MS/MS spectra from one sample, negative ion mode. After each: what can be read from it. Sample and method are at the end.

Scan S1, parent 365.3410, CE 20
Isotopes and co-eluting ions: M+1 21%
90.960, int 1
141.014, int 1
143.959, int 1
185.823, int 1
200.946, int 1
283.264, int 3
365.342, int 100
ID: C24H45O2-; most likely C24H46O2 as [M-H]-. No structure assigned. Eluted at 5.8 min.
Assigned peaks: 283.264: C18H35O2- (loss of C6H10) | 365.342: C24H45O2- (precursor)

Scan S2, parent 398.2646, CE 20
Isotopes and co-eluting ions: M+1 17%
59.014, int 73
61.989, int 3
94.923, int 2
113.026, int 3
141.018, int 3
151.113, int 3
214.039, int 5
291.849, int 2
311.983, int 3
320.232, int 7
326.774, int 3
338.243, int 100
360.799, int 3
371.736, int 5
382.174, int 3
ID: Tentative composition C20H36N3O5-. Eluted at 5.6 min.
Assigned peaks: 59.014: C2H3O2- | 338.243: C18H32N3O3- (loss of C2H4O2)

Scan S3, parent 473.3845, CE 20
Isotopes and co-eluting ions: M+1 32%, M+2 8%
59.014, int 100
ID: C27H53O6-; most likely C27H54O6 as [M-H]-. No structure assigned. Eluted at 6.1 min.
Assigned peaks: 59.014: C2H3O2-

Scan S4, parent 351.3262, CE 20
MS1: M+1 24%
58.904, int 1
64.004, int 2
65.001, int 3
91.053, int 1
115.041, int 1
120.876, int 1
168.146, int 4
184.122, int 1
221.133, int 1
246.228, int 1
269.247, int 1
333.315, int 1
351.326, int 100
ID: Tentative composition C23H43O2-. Eluted at 5.4 min.

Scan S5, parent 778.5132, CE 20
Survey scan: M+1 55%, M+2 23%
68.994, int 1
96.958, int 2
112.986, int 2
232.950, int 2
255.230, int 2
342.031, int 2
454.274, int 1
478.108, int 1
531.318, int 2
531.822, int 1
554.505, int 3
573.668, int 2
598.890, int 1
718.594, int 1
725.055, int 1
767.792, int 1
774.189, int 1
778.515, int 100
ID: Tentative composition C40H76NO11S-. Eluted at 5.6 min.

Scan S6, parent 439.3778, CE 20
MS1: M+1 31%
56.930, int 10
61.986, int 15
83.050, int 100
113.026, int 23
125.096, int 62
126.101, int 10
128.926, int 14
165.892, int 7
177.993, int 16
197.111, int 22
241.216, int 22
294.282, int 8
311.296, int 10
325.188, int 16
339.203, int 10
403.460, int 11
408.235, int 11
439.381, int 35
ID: Tentative composition C27H51O4-. Likely class: Fatty Acyls. Eluted at 5.5 min.
Assigned peaks: 83.050: C5H7O- | 125.096: C8H13O- | 241.216: C15H29O2- | 311.296: C20H39O2- | 439.381: C27H51O4- (precursor)

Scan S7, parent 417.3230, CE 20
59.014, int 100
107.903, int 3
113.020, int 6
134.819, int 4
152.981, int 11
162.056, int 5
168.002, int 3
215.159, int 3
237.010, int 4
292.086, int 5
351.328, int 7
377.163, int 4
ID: Small ions: 59.014 C2H3O2-. Formula candidates: C23H45O6-, score 0.15; C24H41N4O2-, score 0.11. Eluted at 5.3 min.

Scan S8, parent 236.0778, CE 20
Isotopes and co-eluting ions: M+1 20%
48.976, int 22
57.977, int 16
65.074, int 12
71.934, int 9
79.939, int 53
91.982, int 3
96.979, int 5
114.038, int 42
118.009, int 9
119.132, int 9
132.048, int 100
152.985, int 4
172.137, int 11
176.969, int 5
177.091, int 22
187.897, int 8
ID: Formula candidates: C9H18NO2S2-, score 0.39. Eluted at 5.7 min.

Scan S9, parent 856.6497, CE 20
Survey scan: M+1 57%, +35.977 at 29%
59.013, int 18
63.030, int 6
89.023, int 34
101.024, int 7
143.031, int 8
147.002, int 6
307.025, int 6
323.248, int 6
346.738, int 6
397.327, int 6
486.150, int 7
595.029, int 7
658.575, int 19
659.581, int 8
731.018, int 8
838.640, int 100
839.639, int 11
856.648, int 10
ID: Probably HexCer 40:2;O3, C46H87NO9, as [M+CH3COO]-. Eluted at 5.9 min.
Assigned peaks: 59.013: C2H3O2- | 101.024: C4H5O3- | 658.575: C42H76NO4- | 838.640: C48H88NO10- (loss of H2O) | 856.648: C48H90NO11- (precursor)

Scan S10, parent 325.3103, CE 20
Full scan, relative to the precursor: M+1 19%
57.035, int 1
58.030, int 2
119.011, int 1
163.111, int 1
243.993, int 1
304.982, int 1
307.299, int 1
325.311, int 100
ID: The ion is C21H41O2-. Eluted at 5.2 min.

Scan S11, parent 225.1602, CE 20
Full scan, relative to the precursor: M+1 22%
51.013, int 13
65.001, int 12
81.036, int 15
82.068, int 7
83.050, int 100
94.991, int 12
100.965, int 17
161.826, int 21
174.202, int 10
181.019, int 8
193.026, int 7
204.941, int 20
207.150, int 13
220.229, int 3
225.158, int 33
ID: C12H21N2O2-; most likely C12H22N2O2 as [M-H]-. No structure assigned. Eluted at 5.7 min.
Assigned peaks: 83.050: C5H7O- | 207.150: C12H19N2O- (loss of H2O) | 225.158: C12H21N2O2- (precursor)
Possible structures for C12H22N2O2 [M-H]- (probability): 1,8-diazacyclotetradeca-7,14-diene-7,14-diol, OC1=NCCCCCC(O)=NCCCCC1 (0.35) | something else (0.65)

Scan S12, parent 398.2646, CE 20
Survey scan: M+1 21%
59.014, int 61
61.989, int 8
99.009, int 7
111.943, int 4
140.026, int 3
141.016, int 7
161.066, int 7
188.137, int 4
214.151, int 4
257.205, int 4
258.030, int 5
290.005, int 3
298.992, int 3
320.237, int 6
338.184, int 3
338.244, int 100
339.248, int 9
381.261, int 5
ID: Neutral losses: C2H4O2 to 338.244. Small ions: 99.009 C4H3O3-, 59.014 C2H3O2-. Formula candidates: C20H36N3O5-, score 0.30. Eluted at 6.2 min.

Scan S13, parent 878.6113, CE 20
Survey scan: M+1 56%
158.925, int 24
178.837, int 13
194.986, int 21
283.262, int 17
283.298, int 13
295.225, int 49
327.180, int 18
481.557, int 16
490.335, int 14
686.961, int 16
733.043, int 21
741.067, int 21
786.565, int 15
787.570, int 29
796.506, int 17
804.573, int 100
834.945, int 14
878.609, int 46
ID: Tentative composition C46H89NO12P-. Eluted at 6.1 min.

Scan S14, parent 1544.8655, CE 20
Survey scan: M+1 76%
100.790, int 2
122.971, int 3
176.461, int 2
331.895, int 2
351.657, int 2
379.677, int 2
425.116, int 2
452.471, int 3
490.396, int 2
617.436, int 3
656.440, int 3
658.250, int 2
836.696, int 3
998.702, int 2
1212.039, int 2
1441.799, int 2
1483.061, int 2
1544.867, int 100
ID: Tentative composition C73H130N3O31-. A better scan would help confirm this. Eluted at 6.1 min.

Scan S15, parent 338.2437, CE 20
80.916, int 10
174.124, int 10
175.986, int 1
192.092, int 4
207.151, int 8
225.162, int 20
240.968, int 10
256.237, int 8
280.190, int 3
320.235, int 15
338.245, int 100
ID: Tentative composition C18H32N3O3-. This ion alone may not settle the call. Eluted at 5.3 min.

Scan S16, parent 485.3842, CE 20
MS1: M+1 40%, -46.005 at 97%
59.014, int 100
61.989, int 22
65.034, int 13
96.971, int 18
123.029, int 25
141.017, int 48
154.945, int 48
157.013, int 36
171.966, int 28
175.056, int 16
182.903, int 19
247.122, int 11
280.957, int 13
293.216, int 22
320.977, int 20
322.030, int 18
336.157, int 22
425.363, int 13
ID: Tentative composition C28H53O6-. Some main peaks are unassigned, so the spectrum may be mixed. Eluted at 5.6 min.

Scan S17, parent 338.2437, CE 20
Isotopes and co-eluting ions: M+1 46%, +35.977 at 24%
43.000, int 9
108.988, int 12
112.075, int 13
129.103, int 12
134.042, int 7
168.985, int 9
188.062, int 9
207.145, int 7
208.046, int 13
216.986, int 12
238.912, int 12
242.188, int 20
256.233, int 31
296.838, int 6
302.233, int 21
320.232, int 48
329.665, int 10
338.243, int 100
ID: Neutral losses: H2O to 320.232. Small ions: 129.103 C6H13N2O-. Eluted at 6.3 min.

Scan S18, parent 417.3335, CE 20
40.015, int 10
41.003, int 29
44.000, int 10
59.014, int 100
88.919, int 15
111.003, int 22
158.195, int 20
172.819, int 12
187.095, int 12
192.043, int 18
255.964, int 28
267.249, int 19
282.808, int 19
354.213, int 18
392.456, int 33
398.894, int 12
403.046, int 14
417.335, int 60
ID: Small ions: 59.014 C2H3O2-, 41.003 C2HO-. Eluted at 6.1 min.

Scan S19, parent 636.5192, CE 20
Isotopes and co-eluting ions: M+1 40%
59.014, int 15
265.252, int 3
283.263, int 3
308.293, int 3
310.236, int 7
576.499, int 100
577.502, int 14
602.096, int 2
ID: A weak lead: Cer 36:3;O3, C36H67NO4, [M+CH3COO]-. Eluted at 5.1 min.
Assigned peaks: 59.014: C2H3O2- | 576.499: C36H66NO4- (loss of C2H4O2)

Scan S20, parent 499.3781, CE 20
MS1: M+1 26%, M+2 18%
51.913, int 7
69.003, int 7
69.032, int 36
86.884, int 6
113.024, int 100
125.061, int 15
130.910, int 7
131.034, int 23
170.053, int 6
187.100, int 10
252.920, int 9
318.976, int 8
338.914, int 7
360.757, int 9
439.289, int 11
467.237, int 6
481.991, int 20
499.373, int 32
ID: C32H51O4-; most likely C32H52O4 as [M-H]-. No structure assigned. Eluted at 5.8 min.
Assigned peaks: 113.024: C5H5O3- | 125.061: C7H9O2- | 131.034: C5H7O4- | 499.373: C32H51O4- (precursor)
Possible structures for C32H52O4 [M-H]- (probability): CC(C)CCCC(C)C1CCC2C3CC=C4CC(OC(=O)CCCC(=O)O)CCC4(C)C3CCC12C (0.20) | CC(C)CCC(C)CC1CCC2C3CC=C4CC(OC(=O)CCCC(=O)O)CCC4(C)C3CCC12C (0.09) | CC(C)CCCC(C)C1C=C2CC(OC(=O)CCCC(=O)O)CCC2(C)C2CCC3(C)CCCC3C12 (0.05) | something else (0.66)

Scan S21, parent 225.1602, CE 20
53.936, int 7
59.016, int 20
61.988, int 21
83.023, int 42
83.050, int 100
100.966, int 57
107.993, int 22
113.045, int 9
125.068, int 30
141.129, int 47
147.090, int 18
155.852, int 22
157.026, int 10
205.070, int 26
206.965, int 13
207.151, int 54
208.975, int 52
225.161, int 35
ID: Tentative composition C12H21N2O2-. Some main peaks are unassigned, so the spectrum may be mixed. Eluted at 6.4 min.

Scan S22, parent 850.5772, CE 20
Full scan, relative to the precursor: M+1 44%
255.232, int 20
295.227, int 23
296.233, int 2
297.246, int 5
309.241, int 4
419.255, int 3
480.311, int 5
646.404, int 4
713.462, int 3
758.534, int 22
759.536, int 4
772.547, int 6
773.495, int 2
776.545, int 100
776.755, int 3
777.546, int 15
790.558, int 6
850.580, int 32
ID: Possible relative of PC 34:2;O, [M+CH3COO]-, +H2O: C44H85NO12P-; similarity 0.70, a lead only. Eluted at 5.2 min.

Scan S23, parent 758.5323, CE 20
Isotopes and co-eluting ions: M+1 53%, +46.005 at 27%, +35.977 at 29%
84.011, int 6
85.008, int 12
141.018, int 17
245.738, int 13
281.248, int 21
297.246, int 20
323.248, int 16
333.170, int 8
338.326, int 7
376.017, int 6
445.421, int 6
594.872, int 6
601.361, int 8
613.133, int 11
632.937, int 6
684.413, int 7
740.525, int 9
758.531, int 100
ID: A weak lead: PE 36:2;O, C41H78NO9P, [M-H]-. Eluted at 5.4 min.

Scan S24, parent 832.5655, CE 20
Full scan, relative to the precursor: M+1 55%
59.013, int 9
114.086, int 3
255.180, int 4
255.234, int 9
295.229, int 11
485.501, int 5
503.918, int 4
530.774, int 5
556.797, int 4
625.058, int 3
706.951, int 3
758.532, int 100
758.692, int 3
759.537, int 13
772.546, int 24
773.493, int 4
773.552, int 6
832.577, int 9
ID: Neutral losses: C2H4O2 to 772.546. Small ions: 59.013 C2H3O2-. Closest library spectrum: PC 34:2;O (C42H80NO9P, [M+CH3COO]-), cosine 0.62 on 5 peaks; too weak to name it. Eluted at 5.3 min.

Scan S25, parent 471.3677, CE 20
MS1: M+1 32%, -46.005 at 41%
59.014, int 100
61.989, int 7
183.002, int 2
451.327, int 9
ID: Tentative composition C27H51O6-. Eluted at 5.1 min.
Assigned peaks: 59.014: C2H3O2-

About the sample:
Species named by the depositors: Mesocricetus auratus
MS platform: Agilent 6545 QTOF
Run details: chromatography: Reversed phase; Agilent InfinityLab Poroshell 120 EC-C18 (100 x 3mm,2.7um); material: Brain
Dataset: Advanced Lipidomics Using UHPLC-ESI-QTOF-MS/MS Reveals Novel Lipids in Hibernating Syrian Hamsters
